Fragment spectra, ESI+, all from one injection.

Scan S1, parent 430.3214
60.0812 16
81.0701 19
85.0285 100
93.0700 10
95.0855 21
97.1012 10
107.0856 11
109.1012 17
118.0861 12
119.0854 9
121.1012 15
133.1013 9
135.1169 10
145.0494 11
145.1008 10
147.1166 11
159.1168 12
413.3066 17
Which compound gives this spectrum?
Small ions: 159.1168 C12H15+, 147.1166 C11H15+, 145.1008 C11H13+, 135.1169 C10H15+, 119.0854 C9H11+, 118.0861 C5H12NO2+, 109.1012 C8H13+, 107.0856 C8H11+, 97.1012 C7H13+, 95.0855 C7H11+, 93.0700 C7H9+, 85.0285 C4H5O2+, 81.0701 C6H9+, 60.0812 C3H10N+. Formula: undetermined. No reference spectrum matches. Observed at 3.6 min.

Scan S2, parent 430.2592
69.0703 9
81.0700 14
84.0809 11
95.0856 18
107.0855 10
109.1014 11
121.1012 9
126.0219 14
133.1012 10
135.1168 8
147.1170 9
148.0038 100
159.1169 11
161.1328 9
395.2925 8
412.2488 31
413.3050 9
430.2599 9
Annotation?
Mass differences fit H2O to 412.2488. Tentative formulas, best first: C25H36NO5+, score 0.90; C18H41NO8P+, score 0.08. Assuming C25H36NO5+: fragment formulas: 412.2488 C25H34NO4+, 161.1328 C12H17+, 159.1169 C12H15+, 147.1170 C11H15+, 135.1168 C10H15+, 109.1014 C8H13+, 107.0855 C8H11+, 95.0856 C7H11+, 84.0809 C5H10N+, 81.0700 C6H9+, 69.0703 C5H9+. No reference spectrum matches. Observed at 4.9 min.

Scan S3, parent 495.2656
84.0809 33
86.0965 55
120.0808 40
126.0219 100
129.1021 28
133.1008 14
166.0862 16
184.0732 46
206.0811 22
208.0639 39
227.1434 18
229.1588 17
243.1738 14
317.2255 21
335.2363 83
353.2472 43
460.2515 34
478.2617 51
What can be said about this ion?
Small ions: 120.0808 C8H10N+, 86.0965 C5H12N+, 84.0809 C5H10N+. Formula: undetermined. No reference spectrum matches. Observed at 3.0 min.

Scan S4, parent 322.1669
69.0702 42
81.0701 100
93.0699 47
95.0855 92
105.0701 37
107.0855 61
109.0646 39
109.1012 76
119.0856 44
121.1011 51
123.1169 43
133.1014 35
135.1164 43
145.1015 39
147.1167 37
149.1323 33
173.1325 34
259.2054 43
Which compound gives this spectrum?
Small ions: 173.1325 C13H17+, 149.1323 C11H17+, 147.1167 C11H15+, 145.1015 C11H13+, 135.1164 C10H15+, 123.1169 C9H15+, 119.0856 C9H11+, 109.1012 C8H13+, 107.0855 C8H11+, 105.0701 C8H9+, 95.0855 C7H11+, 93.0699 C7H9+, 81.0701 C6H9+, 69.0702 C5H9+. Tentative formulas, best first: C17H24NO5+, score 0.12; C14H28NO5S+, score 0.11. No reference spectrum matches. Observed at 3.4 min.

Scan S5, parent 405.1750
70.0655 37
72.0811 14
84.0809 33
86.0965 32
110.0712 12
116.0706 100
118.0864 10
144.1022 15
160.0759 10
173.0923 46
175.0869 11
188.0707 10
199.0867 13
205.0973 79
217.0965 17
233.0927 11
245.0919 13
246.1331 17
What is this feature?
Small ions: 118.0864 C5H12NO2+, 116.0706 C5H10NO2+, 86.0965 C5H12N+, 84.0809 C5H10N+, 72.0811 C4H10N+, 70.0655 C4H8N+. Formula: undetermined. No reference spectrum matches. Observed at 2.2 min.

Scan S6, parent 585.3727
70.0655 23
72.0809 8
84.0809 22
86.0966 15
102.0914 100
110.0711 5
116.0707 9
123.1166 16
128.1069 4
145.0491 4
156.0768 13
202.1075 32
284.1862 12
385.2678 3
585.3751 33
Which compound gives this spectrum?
Small ions: 123.1166 C9H15+, 116.0707 C5H10NO2+, 86.0966 C5H12N+, 84.0809 C5H10N+, 72.0809 C4H10N+, 70.0655 C4H8N+. Formula: undetermined. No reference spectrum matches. Observed at 1.9 min.

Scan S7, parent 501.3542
55.0549 11 C4H7+
67.0547 9 C5H7+
81.0701 16 C6H9+
93.0701 9 C7H9+
95.0857 26 C7H11+
107.0858 12 C8H11+
109.1011 19 C8H13+
119.0855 16 C9H11+
121.1014 12
123.1171 10 C9H15+
133.1014 11
155.1072 10 C9H15O2+
173.1181 11 C9H17O3+
191.1072 11 C12H15O2+
277.2177 10 C18H29O2+
293.2102 29 C18H29O3+
294.2159 10
501.3591 100 precursor
Identity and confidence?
Best ion formula, uncertain: C31H49O5+. This scan alone may not settle the call. Observed at 5.1 min.

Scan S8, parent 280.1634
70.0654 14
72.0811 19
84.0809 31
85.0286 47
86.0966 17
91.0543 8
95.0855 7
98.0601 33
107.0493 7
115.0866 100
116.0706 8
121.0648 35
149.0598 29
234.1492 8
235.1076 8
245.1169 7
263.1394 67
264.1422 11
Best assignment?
Small ions: 116.0706 C5H10NO2+, 115.0866 C5H11N2O+, 95.0855 C7H11+, 86.0966 C5H12N+, 85.0286 C4H5O2+, 84.0809 C5H10N+, 72.0811 C4H10N+, 70.0654 C4H8N+. Formula: undetermined. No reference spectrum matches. Observed at 1.9 min.

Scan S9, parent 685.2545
70.0655 28 C4H8N+
72.0811 18 C4H10N+
84.0808 14 C5H10N+
86.0966 36 C5H12N+
297.1219 18
344.1750 23
360.2058 22 C23H26N3O+
390.1805 17
404.1963 25
418.2126 20
419.2194 22
462.2017 100
463.2072 68
464.2165 39
560.1656 24
561.1746 14 C31H29O10+
587.2861 83 C33H39N4O6+ (H2O4S lost)
588.2877 30
Annotation?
Best ion formula, uncertain: C33H41N4O10S+. Likely class: Tetrapyrroles and derivatives. Observed at 2.8 min.

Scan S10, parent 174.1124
56.9653 5
69.0702 5 C5H9+
86.0965 100 C5H12N+ (C3H4O3 lost)
87.0999 6
105.0699 8
119.0853 4
122.0192 7
128.1069 49 C7H14NO+ (CH2O2 lost)
129.1107 5
131.0855 4
132.1019 18 C6H14NO2+ (C2H2O lost)
143.0541 3
150.0143 9
154.0644 4
157.1015 5
163.0697 5
Which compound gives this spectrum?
[M+H]+ of C8H15NO3; a weak lead is N-acetyl-l-leucine, CC(=O)NC(CC(C)C)C(=O)O or something close to it. Observed at 1.9 min.
Chance of each structure for C8H15NO3 [M+H]+: N-acetyl-l-leucine, CC(=O)NC(CC(C)C)C(=O)O: 61%; N-Acetyl-allo-isoleucine, CCC(C)C(NC(C)=O)C(=O)O: 6%; N-acetyl-d-norleucine, CCCCC(NC(C)=O)C(=O)O: 6%; not listed: 27%

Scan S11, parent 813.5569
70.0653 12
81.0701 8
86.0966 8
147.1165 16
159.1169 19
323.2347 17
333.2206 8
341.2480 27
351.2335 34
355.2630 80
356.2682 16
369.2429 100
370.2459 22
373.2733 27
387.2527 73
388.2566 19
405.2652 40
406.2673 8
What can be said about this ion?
Small ions: 159.1169 C12H15+, 147.1165 C11H15+, 86.0966 C5H12N+, 81.0701 C6H9+, 70.0653 C4H8N+. Formula: undetermined. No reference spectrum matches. Observed at 3.9 min.

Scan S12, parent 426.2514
60.0813 17 C3H10N+
70.0655 11 C4H8N+
72.0811 6 C4H10N+
84.0809 8 C5H10N+
85.0285 100 C4H5O2+
86.0966 7 C5H12N+
95.0855 4
116.0705 5 C5H10NO2+
123.0440 9 C7H7O2+
144.1021 7 C7H14NO2+
145.0494 11 C6H9O4+
149.0596 8 C9H9O2+
163.0755 18 C10H11O2+
223.1325 5 C13H19O3+
229.1222 14 C15H17O2+
247.1328 9 C15H19O3+
409.2202 5 C22H33O7+ (NH3 lost)
426.2496 68 precursor
Which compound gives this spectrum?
Ion C22H36NO7+, likely [M+H]+ of C22H35NO7; structure open. Observed at 2.7 min.
Chance of each structure for C22H35NO7 [M+H]+: C[N+](C)(C)CC(CC(=O)[O-])OC(=O)CC(O)CCCCCCc1ccc(O)c(O)c1 (in silico): 14%; not listed: 86%

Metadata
Sample origin: Mus musculus
Acquired on: Q Exactive
Preparation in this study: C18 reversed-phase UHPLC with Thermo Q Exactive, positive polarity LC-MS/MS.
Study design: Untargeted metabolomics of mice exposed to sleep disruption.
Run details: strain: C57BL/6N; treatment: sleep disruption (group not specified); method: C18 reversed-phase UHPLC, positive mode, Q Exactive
Title: ONR MouseStudy
Accession: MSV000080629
